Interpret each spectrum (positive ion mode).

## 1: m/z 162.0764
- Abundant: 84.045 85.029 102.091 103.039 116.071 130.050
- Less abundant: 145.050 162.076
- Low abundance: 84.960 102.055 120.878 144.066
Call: Tentatively Glutamic acid gamma methyl ester, COC(=O)CCC(N)C(=O)O (C6H11NO4, [M+H]+). Likely class: Carboxylic acids and derivatives. Estimated probability 0.67. RT = 0.7 min.
Ranked candidates for C6H11NO4 [M+H]+: Glutamic acid gamma methyl ester, COC(=O)CCC(N)C(=O)O, p=0.67; methyl glutamate, COC(=O)C(N)CCC(=O)O, p=0.03; other, p=0.30
Annotated peaks: 84.045 C4H6NO+ (C2H6O3 lost); 85.029 C4H5O2+ (C2H7NO2 lost); 102.055 C4H8NO2+ (C2H4O2 lost); 103.039 C4H7O3+ (C2H5NO lost); 116.071 C5H10NO2+ (CH2O2 lost); 130.050 C5H8NO3+ (CH4O lost); 145.050 C6H9O4+ (NH3 lost); 162.076 C6H12NO4+ (precursor)

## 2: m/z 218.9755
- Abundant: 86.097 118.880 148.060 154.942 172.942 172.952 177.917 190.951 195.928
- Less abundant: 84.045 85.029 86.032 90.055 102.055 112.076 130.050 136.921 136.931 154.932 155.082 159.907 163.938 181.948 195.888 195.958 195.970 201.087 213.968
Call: No annotation. RT = 0.7 min

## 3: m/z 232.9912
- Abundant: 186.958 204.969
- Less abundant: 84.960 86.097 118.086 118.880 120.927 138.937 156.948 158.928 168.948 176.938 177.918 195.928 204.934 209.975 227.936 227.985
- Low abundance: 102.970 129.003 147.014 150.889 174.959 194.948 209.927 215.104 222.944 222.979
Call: Likely inorganic or metal-containing ion. Estimated probability 0.80. RT = 0.8 min

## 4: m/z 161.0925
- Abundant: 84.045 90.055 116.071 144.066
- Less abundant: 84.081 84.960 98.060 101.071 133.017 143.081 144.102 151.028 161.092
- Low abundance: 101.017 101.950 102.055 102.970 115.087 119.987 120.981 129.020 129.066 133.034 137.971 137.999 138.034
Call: Tentatively Methyl 2,5-diamino-5-oxopentanoate, COC(=O)C(N)CCC(N)=O (C6H12N2O3, [M+H]+). Estimated probability 0.59. RT = 0.8 min.
Ranked candidates for C6H12N2O3 [M+H]+: Methyl 2,5-diamino-5-oxopentanoate, COC(=O)C(N)CCC(N)=O, p=0.59; other, p=0.41
Annotated peaks: 84.045 C4H6NO+ (C2H7NO2 lost); 84.081 C5H10N+ (CH3NO3 lost); 90.055 C3H8NO2+ (C3H5NO lost); 98.060 C5H8NO+ (CH5NO2 lost); 101.071 C4H9N2O+ (C2H4O2 lost); 116.071 C5H10NO2+ (CH3NO lost); 143.081 C6H11N2O2+ (H2O lost); 144.066 C6H10NO3+ (NH3 lost); 161.092 C6H13N2O3+ (precursor)

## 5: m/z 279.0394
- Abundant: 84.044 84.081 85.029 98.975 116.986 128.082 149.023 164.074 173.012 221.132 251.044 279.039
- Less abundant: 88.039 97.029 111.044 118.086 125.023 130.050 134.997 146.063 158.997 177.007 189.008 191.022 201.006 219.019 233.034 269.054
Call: Mass differences fit CO to 251.044, CH2O2 to 233.034, C6H10O5 to 116.986, C6H12O6 to 98.975. Low-mass fragments fit 130.050 C5H8NO3+, 128.082 C5H10N3O+, 125.023 C6H5O3+, 111.044 C6H7O2+, 97.029 C5H5O2+, 88.039 C3H6NO2+, 85.029 C4H5O2+, 84.081 C5H10N+, 84.044 C4H6NO+. RT = 0.9 min

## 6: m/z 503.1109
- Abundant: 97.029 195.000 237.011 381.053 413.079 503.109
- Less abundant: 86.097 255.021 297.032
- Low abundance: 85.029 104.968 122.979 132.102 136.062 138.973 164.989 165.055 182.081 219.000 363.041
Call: Low-mass fragments fit 97.029 C5H5O2+, 86.097 C5H12N+. RT = 0.9 min

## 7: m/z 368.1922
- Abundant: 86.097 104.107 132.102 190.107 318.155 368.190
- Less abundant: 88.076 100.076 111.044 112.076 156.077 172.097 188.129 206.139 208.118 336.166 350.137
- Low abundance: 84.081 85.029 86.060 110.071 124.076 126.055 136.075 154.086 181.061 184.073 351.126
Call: Mass differences fit CH4O to 336.166, C6H10O5 to 206.139. Tentative formulas, best first: C15H30NO9+ 0.80. If C15H30NO9+: peaks explained: 336.166 C14H26NO8+, 318.155 C14H24NO7+, 208.118 C8H18NO5+, 206.139 C9H20NO4+, 190.107 C8H16NO4+, 188.129 C9H18NO3+, 172.097 C8H14NO3+, 111.044 C6H7O2+, 85.029 C4H5O2+. RT = 1.0 min

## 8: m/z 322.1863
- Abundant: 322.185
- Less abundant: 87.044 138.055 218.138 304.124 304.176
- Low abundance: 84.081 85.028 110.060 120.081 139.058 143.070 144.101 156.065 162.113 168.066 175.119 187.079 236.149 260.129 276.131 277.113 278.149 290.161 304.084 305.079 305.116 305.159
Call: Tentative composition C14H28NO7+. Estimated probability 0.63. RT = 1.3 min.
Annotated peaks: 84.081 C5H10N+; 85.028 C4H5O2+; 87.044 C4H7O2+; 110.060 C6H8NO+; 120.081 C8H10N+; 138.055 C7H8NO2+; 143.070 C7H11O3+; 144.101 C7H14NO2+; 156.065 C7H10NO3+; 162.113 C7H16NO3+; 168.066 C8H10NO3+; 236.149 C10H22NO5+ (C4H6O2 lost); 304.176 C14H26NO6+ (H2O lost); 305.159 C14H25O7+ (NH3 lost); 322.185 C14H28NO7+ (precursor)

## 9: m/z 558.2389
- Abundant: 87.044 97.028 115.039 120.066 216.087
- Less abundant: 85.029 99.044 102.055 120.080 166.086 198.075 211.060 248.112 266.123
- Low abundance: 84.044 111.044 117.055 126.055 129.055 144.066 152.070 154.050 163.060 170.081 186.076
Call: Tentative formulas, best first: C22H40NO15+ 0.68. If C22H40NO15+: peaks explained: 266.123 C10H20NO7+, 216.087 C9H14NO5+, 211.060 C10H11O5+, 198.075 C9H12NO4+, 170.081 C8H12NO3+, 166.086 C9H12NO2+, 163.060 C6H11O5+, 117.055 C5H9O3+, 115.039 C5H7O3+, 111.044 C6H7O2+, 99.044 C5H7O2+, 97.028 C5H5O2+, 87.044 C4H7O2+, 85.029 C4H5O2+. RT = 1.6 min

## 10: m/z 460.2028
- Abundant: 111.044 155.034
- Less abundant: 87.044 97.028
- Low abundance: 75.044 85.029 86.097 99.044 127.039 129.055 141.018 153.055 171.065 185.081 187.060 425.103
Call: Tentative composition C17H34NO13+. Estimated probability 0.69. RT = 2.3 min.
Annotated peaks: 87.044 C4H7O2+; 97.028 C5H5O2+; 111.044 C6H7O2+; 141.018 C6H5O4+; 153.055 C8H9O3+; 155.034 C7H7O4+; 171.065 C8H11O4+

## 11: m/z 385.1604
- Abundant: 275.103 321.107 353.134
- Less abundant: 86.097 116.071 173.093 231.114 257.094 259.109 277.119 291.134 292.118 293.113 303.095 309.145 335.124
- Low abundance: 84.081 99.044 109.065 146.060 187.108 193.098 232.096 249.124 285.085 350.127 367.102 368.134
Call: Mass differences fit CH4O to 353.134. Tentative formulas, best first: C17H25N2O8+ 0.89. Top candidate: [M+H]+ of C17H24N2O8. If C17H25N2O8+: main product ions: 353.134 C16H21N2O7+, 335.124 C16H19N2O6+, 321.107 C15H17N2O6+, 309.145 C15H21N2O5+, 293.113 C14H17N2O5+, 292.118 C15H18NO5+, 291.134 C15H19N2O4+, 277.119 C14H17N2O4+, 275.103 C14H15N2O4+, 187.108 C8H15N2O3+, 116.071 C5H10NO2+, 86.097 C5H12N+, 84.081 C5H10N+. RT = 2.9 min

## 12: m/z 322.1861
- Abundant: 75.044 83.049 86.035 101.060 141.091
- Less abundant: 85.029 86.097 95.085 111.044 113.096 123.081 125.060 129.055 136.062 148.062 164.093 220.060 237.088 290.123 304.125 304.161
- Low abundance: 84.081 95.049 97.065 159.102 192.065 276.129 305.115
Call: C14H28NO7+; most likely C14H24O7 as [M+NH4]+. No structure assigned. Estimated probability 0.89. RT = 2.9 min.
Annotated peaks: 75.044 C3H7O2+; 83.049 C5H7O+; 85.029 C4H5O2+; 95.049 C6H7O+; 95.085 C7H11+; 101.060 C5H9O2+; 111.044 C6H7O2+; 113.096 C7H13O+; 125.060 C7H9O2+; 129.055 C6H9O3+; 141.091 C8H13O2+; 159.102 C8H15O3+

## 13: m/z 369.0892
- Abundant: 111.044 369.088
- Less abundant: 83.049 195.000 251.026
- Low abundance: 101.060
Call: Tentative formulas, best first: C10H17N4O11+ 0.67. Top candidate: [M+H]+ of C10H16N4O11. If C10H17N4O11+: peaks explained: 251.026 C5H7N4O8+, 111.044 C6H7O2+, 83.049 C5H7O+. RT = 3.0 min

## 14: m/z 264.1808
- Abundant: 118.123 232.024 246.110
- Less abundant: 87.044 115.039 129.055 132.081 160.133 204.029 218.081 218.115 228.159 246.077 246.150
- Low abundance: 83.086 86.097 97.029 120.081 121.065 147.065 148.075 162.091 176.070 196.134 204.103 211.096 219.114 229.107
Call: Tentative composition C12H26NO5+. Estimated probability 0.58. RT = 3.1 min.
Annotated peaks: 83.086 C6H11+; 87.044 C4H7O2+; 97.029 C5H5O2+; 115.039 C5H7O3+; 118.123 C6H16NO+; 120.081 C8H10N+; 129.055 C6H9O3+; 132.081 C9H10N+; 147.065 C6H11O4+; 160.133 C8H18NO2+; 228.159 C12H22NO3+ (2 H2O lost)

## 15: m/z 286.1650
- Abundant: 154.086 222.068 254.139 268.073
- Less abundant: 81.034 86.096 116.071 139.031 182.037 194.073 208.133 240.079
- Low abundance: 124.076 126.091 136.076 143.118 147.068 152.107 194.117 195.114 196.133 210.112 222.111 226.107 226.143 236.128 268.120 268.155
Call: C14H24NO5+; most likely C14H23NO5 as [M+H]+. No structure assigned. Estimated probability 0.82. RT = 3.4 min.
Ranked candidates for C14H23NO5 [M+H]+: COC(=O)CCC(C)(CCC(=O)O)C1=NC(C)(C)CO1, p=0.14; COC(=O)CC(=O)C1CCCN(C(=O)OC(C)(C)C)C1, p=0.04; other, p=0.82
Annotated peaks: 81.034 C5H5O+; 86.096 C5H12N+; 116.071 C5H10NO2+; 154.086 C8H12NO2+; 208.133 C12H18NO2+ (C2H6O3 lost); 236.128 C13H18NO3+ (CH6O2 lost); 254.139 C13H20NO4+ (CH4O lost)

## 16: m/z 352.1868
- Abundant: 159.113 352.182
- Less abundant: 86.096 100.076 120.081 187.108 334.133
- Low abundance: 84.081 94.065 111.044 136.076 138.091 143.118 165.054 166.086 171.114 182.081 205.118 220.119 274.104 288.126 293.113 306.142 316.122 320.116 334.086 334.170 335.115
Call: Low-mass fragments fit 159.113 C7H15N2O2+, 143.118 C7H15N2O+, 138.091 C8H12NO+, 136.076 C8H10NO+, 120.081 C8H10N+, 111.044 C6H7O2+, 100.076 C5H10NO+, 94.065 C6H8N+, 86.096 C5H12N+, 84.081 C5H10N+. Tentative formulas, best first: C17H26N3O5+ 0.27. RT = 3.5 min

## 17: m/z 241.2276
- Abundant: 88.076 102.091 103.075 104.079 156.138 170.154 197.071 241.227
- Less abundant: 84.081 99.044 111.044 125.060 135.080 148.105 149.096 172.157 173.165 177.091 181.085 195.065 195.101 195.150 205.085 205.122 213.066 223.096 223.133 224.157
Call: Mass differences fit C5H8 to 173.165. Low-mass fragments fit 173.165 C9H21N2O+, 170.154 C10H20NO+, 156.138 C9H18NO+, 102.091 C5H12NO+, 88.076 C4H10NO+, 84.081 C5H10N+. Tentative formulas, best first: C14H29N2O+ 0.24. RT = 3.7 min

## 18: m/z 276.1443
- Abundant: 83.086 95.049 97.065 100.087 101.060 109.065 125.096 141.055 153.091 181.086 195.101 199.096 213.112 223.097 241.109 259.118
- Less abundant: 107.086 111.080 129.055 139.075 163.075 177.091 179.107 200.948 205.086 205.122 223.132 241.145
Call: C12H22NO6+; most likely C12H18O6 as [M+NH4]+. No structure assigned. Estimated probability 0.89. RT = 3.8 min.
Annotated peaks: 83.086 C6H11+; 95.049 C6H7O+; 97.065 C6H9O+; 101.060 C5H9O2+; 107.086 C8H11+; 109.065 C7H9O+; 111.080 C7H11O+; 125.096 C8H13O+; 129.055 C6H9O3+; 139.075 C8H11O2+; 141.055 C7H9O3+; 153.091 C9H13O2+; 163.075 C10H11O2+; 177.091 C11H13O2+ (CH9NO4 lost); 179.107 C11H15O2+ (CH7NO4 lost); 181.086 C10H13O3+ (C2H9NO3 lost); 195.101 C11H15O3+ (CH7NO3 lost); 199.096 C10H15O4+ (C2H7NO2 lost); 205.086 C12H13O3+ (H9NO3 lost); 213.112 C11H17O4+ (CH5NO2 lost); 223.097 C12H15O4+ (2 H2O + NH3 lost); 259.118 C12H19O6+ (NH3 lost)

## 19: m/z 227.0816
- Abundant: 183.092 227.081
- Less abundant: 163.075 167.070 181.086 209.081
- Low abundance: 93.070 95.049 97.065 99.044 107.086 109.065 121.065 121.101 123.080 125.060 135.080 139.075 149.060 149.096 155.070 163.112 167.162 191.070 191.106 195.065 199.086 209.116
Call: Tentative composition C13H11N2O2+. Possibly formed in the source. RT = 3.9 min

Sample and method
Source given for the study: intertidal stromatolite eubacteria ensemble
MS platform: Q Exactive
Sample metadata: method: C18 reverse phase, positive ESI, Q Exactive; material: pool water (dissolved organic matter); setting: stromatolite barrage pool; site: S7
Study: South African (Nov 2018) stromatolites Dissolved Organic Matter analysis of Schoenmakerskop barrage pool
MassIVE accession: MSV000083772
